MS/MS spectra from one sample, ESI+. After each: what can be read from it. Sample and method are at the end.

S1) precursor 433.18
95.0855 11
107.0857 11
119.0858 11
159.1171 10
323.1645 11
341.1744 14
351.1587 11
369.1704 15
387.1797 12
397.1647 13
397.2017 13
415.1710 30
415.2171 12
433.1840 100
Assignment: Low-mass fragments fit 159.1171 C12H15+, 119.0858 C9H11+, 107.0857 C8H11+, 95.0855 C7H11+. It comes off at 394 s.

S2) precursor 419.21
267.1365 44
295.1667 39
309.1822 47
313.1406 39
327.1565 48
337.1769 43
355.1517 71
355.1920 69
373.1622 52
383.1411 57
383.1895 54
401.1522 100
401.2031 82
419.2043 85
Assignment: Not annotated. It comes off at 392 s.

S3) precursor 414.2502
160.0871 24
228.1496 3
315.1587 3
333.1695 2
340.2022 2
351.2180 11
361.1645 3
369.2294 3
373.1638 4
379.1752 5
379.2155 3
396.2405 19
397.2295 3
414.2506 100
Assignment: Low-mass fragments fit 160.0871 C9H10N3+. It comes off at 390 s.

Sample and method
Source given for the study: environmental samples
Instrument: Q Exactive
Material: seawater dissolved organic matter
Method: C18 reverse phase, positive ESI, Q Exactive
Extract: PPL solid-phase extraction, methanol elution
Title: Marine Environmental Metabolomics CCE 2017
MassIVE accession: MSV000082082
